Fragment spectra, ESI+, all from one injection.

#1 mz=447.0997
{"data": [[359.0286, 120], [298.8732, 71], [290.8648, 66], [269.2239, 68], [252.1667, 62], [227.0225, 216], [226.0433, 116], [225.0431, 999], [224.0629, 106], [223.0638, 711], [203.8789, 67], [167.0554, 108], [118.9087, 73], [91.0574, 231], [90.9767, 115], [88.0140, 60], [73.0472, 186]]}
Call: Reads as siloxane background ion. Observed at 5.2 min.

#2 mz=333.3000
{"data": [[312.1657, 51], [240.0714, 41], [199.0591, 40], [151.0966, 420, "C6H15O4+"], [151.0241, 37], [133.0860, 113], [107.0704, 70, "C4H11O3+"], [97.0649, 38], [91.8916, 41], [89.0598, 999], [85.1014, 264, "C6H13+"], [84.0573, 44], [71.0859, 428, "C5H11+"], [57.0704, 457, "C4H9+"], [54.9273, 30], [49.9994, 30]]}
Call: Tentatively 2-[2-(2-tridecoxyethoxy)ethoxy]ethanol, CCCCCCCCCCCCCOCCOCCOCCO or a related isomer (C19H40O4, [M+H]+). Likely class: Organooxygen compounds. Observed at 6.0 min.
Candidates for C19H40O4 [M+H]+, with the chance of each: 2-[2-(2-tridecoxyethoxy)ethoxy]ethanol, CCCCCCCCCCCCCOCCOCCOCCO 0.64 | 2-[2-[2-(11-methyldodecoxy)ethoxy]ethoxy]ethanol, CC(C)CCCCCCCCCCOCCOCCOCCO 0.04 | not listed 0.32

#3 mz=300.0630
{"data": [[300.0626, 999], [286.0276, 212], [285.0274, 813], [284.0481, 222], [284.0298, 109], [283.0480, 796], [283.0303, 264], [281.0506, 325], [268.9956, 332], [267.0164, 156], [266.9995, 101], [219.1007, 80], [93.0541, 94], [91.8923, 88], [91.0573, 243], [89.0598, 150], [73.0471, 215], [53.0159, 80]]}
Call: By mass alone: 93.0541 C3H9O3+, 89.0598 C4H9O2+. Possible markers: 89.0598 (polyethylene glycol unit). Observed at 6.2 min.

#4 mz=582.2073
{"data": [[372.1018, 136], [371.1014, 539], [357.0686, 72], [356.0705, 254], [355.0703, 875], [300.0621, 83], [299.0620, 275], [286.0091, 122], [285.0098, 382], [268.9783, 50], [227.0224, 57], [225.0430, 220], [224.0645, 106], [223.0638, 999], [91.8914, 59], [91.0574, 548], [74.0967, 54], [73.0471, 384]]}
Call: Reads as siloxane background ion. Observed at 6.7 min.

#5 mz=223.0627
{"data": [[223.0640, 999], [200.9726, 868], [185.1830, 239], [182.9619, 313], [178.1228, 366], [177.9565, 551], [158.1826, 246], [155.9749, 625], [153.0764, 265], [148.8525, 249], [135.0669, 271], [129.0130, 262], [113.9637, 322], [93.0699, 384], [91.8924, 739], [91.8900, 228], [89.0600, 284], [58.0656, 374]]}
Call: By mass alone: 93.0699 C7H9+, 89.0600 C4H9O2+, 58.0656 C3H8N+. Possible markers: 89.0600 (polyethylene glycol unit). Observed at 7.1 min.

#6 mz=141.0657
{"data": [[141.0660, 199, "precursor"], [125.1073, 212], [122.0713, 330], [100.0869, 239], [100.0505, 612], [99.0918, 428], [99.0554, 354, "C4H7N2O+ (C2H2O lost)"], [98.0714, 870], [97.0762, 288, "C5H9N2+ (CO2 lost)"], [95.0604, 952, "C5H7N2+ (CH2O2 lost)"], [84.0810, 235], [73.0288, 717, "C3H5O2+ (C3H4N2 lost)"], [69.0451, 338, "C3H5N2+ (C3H4O2 lost)"], [60.0449, 239, "C2H6NO+ (C4H3NO lost)"], [59.0609, 731, "C2H7N2+ (C4H2O2 lost)"], [58.0656, 229, "C3H8N+ (C3HNO2 lost)"], [58.0293, 999, "C2H4NO+ (C4H5NO lost)"], [56.0500, 335, "C3H6N+ (C3H3NO2 lost)"]]}
Call: C6H9N2O2+; most likely C6H8N2O2 as [M+H]+. No structure assigned. Observed at 8.1 min.

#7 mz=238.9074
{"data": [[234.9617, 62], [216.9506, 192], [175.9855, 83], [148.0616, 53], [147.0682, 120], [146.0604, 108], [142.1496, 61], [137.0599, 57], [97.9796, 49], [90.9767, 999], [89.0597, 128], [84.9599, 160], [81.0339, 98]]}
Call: Not annotated. Observed at 8.3 min.

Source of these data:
Instrument: Q Exactive
Study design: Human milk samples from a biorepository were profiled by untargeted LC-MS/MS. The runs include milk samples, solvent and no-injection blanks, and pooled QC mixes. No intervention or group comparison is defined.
Run type: blank
Method: solvent blank
Tags: Human milk, Breastmilk
Accession: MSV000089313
